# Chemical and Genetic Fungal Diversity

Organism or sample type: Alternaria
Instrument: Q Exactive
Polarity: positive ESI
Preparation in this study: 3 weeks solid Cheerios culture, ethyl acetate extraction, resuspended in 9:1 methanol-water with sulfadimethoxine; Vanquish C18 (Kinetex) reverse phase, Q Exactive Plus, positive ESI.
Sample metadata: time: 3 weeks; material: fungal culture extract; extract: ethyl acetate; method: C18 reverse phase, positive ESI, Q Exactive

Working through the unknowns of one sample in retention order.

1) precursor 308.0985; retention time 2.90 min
strong (>30%): 132.0443 [C8H6NO+] 150.0548 [C8H8NO2+]
medium (5-30%): 84.9596 285.0642
weak (<5%): 151.0585 303.0746
Result: Tentative composition C12H14N5O5+. Estimated probability 0.62.

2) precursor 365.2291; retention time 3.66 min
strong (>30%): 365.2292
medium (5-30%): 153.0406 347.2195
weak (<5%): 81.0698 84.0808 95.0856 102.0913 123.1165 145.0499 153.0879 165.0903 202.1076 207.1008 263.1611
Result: Mass differences fit H2O to 347.2195. By mass alone: 123.1165 C9H15+, 102.0913 C5H12NO+, 95.0856 C7H11+, 84.0808 C5H10N+, 81.0698 C6H9+. Formula: undetermined. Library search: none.

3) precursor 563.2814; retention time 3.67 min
strong (>30%): 563.2811 [C28H44NaO10+ precursor]
medium (5-30%): 81.0698 [C6H9+] 85.0283 [C4H5O2+] 95.0855 [C7H11+] 107.0854 [C8H11+] 109.1011 [C8H13+] 121.1010 147.1166 [C11H15+] 159.1163 [C12H15+] 161.1326 [C12H17+] 365.2466 [C25H33O2+] 383.2571 [C25H35O3+] 401.2674 [C25H37O4+] 505.2410
Result: Tentative composition C28H44NaO10+. Estimated probability 0.71.

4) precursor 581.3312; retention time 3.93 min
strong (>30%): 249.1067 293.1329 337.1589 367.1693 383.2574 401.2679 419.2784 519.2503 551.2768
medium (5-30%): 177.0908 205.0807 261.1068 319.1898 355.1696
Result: Composition C31H49O10+; not identified further. Much of the strong signal is not assigned to this ion.

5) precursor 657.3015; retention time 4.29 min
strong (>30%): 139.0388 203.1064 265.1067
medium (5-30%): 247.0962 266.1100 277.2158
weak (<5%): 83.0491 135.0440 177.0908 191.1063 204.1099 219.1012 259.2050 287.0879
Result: By mass alone: 139.0388 C7H7O3+. Tentative formulas, best first: C34H45N2O11+ 0.09. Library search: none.

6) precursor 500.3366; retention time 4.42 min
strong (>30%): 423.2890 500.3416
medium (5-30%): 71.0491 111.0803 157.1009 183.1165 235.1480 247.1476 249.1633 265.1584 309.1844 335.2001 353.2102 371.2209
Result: Tentative formulas, best first: C30H46NO5+ 0.72. Under C30H46NO5+: peaks explained: 423.2890 C28H39O3+, 371.2209 C23H31O4+, 353.2102 C23H29O3+, 309.1844 C21H25O2+, 265.1584 C19H21O+, 249.1633 C19H21+, 247.1476 C19H19+, 235.1480 C18H19+, 183.1165 C14H15+, 157.1009 C12H13+, 111.0803 C7H11O+, 71.0491 C4H7O+. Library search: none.

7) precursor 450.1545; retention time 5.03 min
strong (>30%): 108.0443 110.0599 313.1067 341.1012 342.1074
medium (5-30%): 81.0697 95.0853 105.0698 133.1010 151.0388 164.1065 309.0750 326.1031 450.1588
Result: By mass alone: 164.1065 C10H14NO+, 133.1010 C10H13+, 110.0599 C6H8NO+, 108.0443 C6H6NO+, 105.0698 C8H9+, 95.0853 C7H11+, 81.0697 C6H9+. Formula: undetermined. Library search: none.

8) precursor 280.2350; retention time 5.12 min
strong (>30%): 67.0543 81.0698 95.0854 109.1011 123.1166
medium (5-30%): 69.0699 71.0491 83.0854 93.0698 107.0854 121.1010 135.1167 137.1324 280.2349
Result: Composition C18H31O2+; not identified further. Class: Fatty Acyls. What was isolated is the M+1 isotope of that ion. Estimated probability 0.93.

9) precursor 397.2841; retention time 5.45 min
strong (>30%): 175.1227 [C11H15N2+]
medium (5-30%): 93.0698 [C7H9+] 107.0854 [C8H11+] 163.1478 [C12H19+] 176.1262 205.1584 [C14H21O+] 337.2341
weak (<5%): 81.0698 95.0854 121.1009 135.0803 [C9H11O+] 149.0958 [C10H13O+] 187.1480 223.1688 [C14H23O2+]
Result: Tentative composition C25H37N2O2+. Estimated probability 0.80.

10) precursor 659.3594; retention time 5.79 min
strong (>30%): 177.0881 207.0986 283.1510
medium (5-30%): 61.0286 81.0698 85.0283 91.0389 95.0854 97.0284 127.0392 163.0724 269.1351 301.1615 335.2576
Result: By mass alone: 127.0392 C6H7O3+, 97.0284 C5H5O2+, 95.0854 C7H11+, 91.0389 C3H7O3+, 85.0283 C4H5O2+, 81.0698 C6H9+, 61.0286 C2H5O2+. Formula: undetermined. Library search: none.

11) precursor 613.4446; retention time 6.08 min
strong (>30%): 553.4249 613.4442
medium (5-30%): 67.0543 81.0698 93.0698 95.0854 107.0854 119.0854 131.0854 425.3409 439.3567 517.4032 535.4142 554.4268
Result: Mass differences fit C2H4O2 to 553.4249. Tentative formulas, best first: C38H61O6+ 0.77. Under C38H61O6+: main product ions: 553.4249 C36H57O4+, 535.4142 C36H55O3+, 517.4032 C36H53O2+, 439.3567 C30H47O2+, 425.3409 C29H45O2+, 131.0854 C10H11+, 119.0854 C9H11+, 107.0854 C8H11+, 95.0854 C7H11+, 93.0698 C7H9+, 81.0698 C6H9+, 67.0543 C5H7+. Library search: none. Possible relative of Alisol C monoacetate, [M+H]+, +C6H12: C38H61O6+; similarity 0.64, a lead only.

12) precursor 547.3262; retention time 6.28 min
strong (>30%): 367.2626 [C25H35O2+] 385.2729 [C25H37O3+]
medium (5-30%): 81.0698 [C6H9+] 85.0284 [C4H5O2+] 93.0698 [C7H9+] 95.0854 [C7H11+] 107.0854 [C8H11+] 109.1011 [C8H13+] 119.0855 [C9H11+] 121.1011 133.1010 [C10H13+] 135.1168 [C10H15+] 147.1168 [C11H15+] 386.2766
Result: C31H47O8+; most likely C31H46O8 as [M+H]+. No structure assigned. Estimated probability 0.84.

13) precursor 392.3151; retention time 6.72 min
strong (>30%): 86.0963 [C5H12N+] 132.1018 [C6H14NO2+] 149.0232 [C8H5O3+]
medium (5-30%): 57.0701 [C4H9+] 69.0699 [C5H9+] 71.0855 [C5H11+] 81.0698 [C6H9+] 95.0854 [C7H11+] 107.0854 [C8H11+] 121.0282 [C7H5O2+] 150.0265 167.0337 261.2209 [C18H29O+] 392.3095
Result: C24H42NO3+; most likely C24H41NO3 as [M+H]+. No structure assigned. Class: Carboxylic acids and derivatives. Estimated probability 0.95.

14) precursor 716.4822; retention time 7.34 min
strong (>30%): 306.2786 [C20H36NO+]
medium (5-30%): 81.0698 [C6H9+] 95.0854 [C7H11+] 282.2787 [C18H36NO+] 307.2820 313.2731 [C19H37O3+] 575.5022 [C37H67O4+]
weak (<5%): 57.0701 [C4H9+] 67.0543 71.0855 83.0854
Result: Tentative composition C38H71NO9P+. This ion alone may not settle the call. Estimated probability 0.66.

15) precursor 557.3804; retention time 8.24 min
strong (>30%): 317.2083 [C18H30NaO3+] 557.3797 [C32H54NaO6+ precursor]
medium (5-30%): 245.1510 [C14H22NaO2+] 335.2185 [C18H32NaO4+] 539.3702 [C32H52NaO5+]
weak (<5%): 81.0698 [C6H9+] 95.0854 [C7H11+] 156.1382 157.1417 195.0994 [C9H16NaO3+] 263.1609 [C14H24NaO3+] 318.2129 353.2289 [C18H34NaO5+] 540.3713
Result: Tentative composition C32H54NaO6+. Estimated probability 0.61.

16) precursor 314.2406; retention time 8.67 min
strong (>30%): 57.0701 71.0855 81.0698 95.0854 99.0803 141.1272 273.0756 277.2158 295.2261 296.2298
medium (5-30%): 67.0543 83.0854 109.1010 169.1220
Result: By mass alone: 109.1010 C8H13+, 99.0803 C6H11O+, 95.0854 C7H11+, 83.0854 C6H11+, 81.0698 C6H9+, 71.0855 C5H11+, 67.0543 C5H7+, 57.0701 C4H9+. Formula: undetermined. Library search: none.

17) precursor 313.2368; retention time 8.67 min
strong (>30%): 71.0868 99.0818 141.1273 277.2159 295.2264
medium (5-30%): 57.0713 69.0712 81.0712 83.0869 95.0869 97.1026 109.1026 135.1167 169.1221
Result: Composition C18H33O4+; not identified further. This ion alone may not settle the call.

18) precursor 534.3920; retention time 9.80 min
strong (>30%): 516.3828 [C35H50NO2+] 534.3936 [C35H52NO3+ precursor]
medium (5-30%): 69.0699 [C5H9+] 81.0698 [C6H9+] 95.0854 [C7H11+] 109.1010 [C8H13+] 139.0389 [C7H7O3+] 198.0910 [C13H12NO+] 498.3725 [C35H48NO+] 506.3983 [C34H52NO2+] 517.3864
weak (<5%): 57.0701 [C4H9+] 83.0855 [C6H11+] 135.1169 [C10H15+]
Result: C35H52NO3+; most likely C35H51NO3 as [M+H]+. No structure assigned. Estimated probability 0.87.
Ranked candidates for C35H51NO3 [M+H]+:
CC(C)CCCC(C)C1CCC2C3CCC4CC(=O)C(C5(O)C(=O)Nc6ccccc65)CC4(C)C3CCC12C 11%
none of these 89%

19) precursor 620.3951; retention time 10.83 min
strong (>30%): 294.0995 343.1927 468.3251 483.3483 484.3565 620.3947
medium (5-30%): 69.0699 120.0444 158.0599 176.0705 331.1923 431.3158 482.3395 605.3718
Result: By mass alone: 69.0699 C5H9+. Formula: undetermined. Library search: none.

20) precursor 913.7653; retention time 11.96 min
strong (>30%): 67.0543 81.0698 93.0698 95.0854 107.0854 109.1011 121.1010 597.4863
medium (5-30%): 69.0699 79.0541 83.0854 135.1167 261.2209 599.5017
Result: Tentative composition C57H102NO7+.
